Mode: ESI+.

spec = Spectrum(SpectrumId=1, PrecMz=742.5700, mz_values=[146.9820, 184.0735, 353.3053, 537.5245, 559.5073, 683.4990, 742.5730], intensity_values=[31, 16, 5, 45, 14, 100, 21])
Best ion formula, uncertain: C40H82NNaO7P+. tR 58.9 min.
Annotated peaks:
- 742.5730: C40H82NNaO7P+ precursor
- 683.4990: C37H73NaO7P+ (C3H9N lost)
- 537.5245: C35H69O3+
- 353.3053: C22H41O3+
- 146.9820: C2H5NaO4P+

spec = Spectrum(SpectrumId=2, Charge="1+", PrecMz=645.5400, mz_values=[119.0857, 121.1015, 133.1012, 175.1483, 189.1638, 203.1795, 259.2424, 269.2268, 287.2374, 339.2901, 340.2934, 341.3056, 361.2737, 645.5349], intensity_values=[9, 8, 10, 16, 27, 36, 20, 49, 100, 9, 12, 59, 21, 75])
Best ion formula, uncertain: C39H74NaO5+. This spectrum alone may not be enough to confirm it. tR 60.5 min.
Annotated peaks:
- 341.3056: C21H41O3+
- 339.2901: C21H39O3+
- 287.2374: C20H31O+
- 269.2268: C20H29+
- 259.2424: C19H31+
- 203.1795: C15H23+
- 189.1638: C14H21+
- 175.1483: C13H19+
- 133.1012: C10H13+
- 121.1015: C9H13+
- 119.0857: C9H11+

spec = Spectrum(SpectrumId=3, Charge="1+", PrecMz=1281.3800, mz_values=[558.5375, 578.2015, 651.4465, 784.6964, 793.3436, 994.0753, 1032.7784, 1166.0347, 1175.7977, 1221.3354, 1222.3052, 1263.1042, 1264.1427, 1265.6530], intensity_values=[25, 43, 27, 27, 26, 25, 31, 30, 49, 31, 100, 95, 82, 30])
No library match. No confident formula. Losses from the precursor: C3H9N to 1222.3052. tR 64.2 min.

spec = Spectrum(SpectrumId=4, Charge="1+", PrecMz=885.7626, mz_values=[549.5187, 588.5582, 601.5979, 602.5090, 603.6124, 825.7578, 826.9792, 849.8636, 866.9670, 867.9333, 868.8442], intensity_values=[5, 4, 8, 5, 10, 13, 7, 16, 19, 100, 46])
Best ion formula, uncertain: C55H101N2O6+. This ion alone may not settle the call. Much of the strong signal is not assigned to this ion. tR 68.5 min.

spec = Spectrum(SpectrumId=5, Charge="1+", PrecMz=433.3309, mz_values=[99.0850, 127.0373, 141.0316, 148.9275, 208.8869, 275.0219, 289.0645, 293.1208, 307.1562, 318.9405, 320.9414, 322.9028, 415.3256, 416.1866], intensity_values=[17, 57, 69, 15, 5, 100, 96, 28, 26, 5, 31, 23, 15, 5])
Best ion formula, uncertain: C27H45O4+. Much of the strong signal is not assigned to this ion. tR 73.5 min.

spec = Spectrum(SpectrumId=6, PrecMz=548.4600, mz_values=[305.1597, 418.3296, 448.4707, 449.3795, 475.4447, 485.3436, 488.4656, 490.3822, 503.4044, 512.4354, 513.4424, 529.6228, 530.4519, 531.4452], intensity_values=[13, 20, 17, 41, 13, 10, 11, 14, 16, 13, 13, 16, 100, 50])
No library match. No confident formula. Losses from the precursor: H2O to 530.4519, C2H7N to 503.4044. tR 75.1 min.

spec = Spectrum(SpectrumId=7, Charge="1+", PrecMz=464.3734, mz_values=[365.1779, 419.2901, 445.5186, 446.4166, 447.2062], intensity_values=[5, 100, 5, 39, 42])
Best ion formula, uncertain: C28H50NO4+. Much of the strong signal is not assigned to this ion. tR 76.5 min.

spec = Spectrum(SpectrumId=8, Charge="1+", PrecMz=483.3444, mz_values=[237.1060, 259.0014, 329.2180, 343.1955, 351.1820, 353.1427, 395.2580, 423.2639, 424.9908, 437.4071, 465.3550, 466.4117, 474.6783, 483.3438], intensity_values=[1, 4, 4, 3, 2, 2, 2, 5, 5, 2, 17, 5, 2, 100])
Ion formula C29H48NaO4+; adduct and structure open. This ion alone may not settle the call. tR 80.4 min.

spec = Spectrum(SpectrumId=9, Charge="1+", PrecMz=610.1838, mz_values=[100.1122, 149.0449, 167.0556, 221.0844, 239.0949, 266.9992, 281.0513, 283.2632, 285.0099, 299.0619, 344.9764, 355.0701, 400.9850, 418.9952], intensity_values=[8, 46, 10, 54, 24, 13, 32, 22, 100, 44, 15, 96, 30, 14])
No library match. No confident formula. Small ions: 149.0449 C5H9O5+, 100.1122 C6H14N+. tR 82.9 min.

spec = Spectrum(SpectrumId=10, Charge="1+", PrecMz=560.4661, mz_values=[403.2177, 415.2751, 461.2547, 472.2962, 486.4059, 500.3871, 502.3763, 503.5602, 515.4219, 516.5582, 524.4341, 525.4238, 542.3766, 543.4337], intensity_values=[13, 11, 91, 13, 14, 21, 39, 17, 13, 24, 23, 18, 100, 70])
Best ion formula, uncertain: C35H62NO4+. This scan alone may not settle the call. tR 84.4 min.

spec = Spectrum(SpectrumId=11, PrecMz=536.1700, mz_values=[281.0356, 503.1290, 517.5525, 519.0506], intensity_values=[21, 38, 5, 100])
Reads as siloxane background ion. This scan alone may not settle the call. tR 87.0 min.

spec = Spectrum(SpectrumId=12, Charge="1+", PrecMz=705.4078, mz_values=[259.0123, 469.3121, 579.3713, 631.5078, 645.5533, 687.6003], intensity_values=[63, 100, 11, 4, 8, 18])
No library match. Candidate ion formulas, none certain: C39H58N2NaO8+ 0.09. tR 87.8 min.

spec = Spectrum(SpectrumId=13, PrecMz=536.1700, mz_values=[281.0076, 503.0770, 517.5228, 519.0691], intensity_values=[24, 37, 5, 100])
Reads as siloxane background ion. This scan alone may not settle the call. tR 88.1 min.

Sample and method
Organism: Mus musculus
MS platform: LTQ Orbitrap Velos
Method: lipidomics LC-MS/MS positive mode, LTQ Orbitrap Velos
Time: 4 days
Material: lung
Title: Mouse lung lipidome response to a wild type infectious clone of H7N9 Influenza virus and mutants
Keywords: omics, lipidomics, H7N9
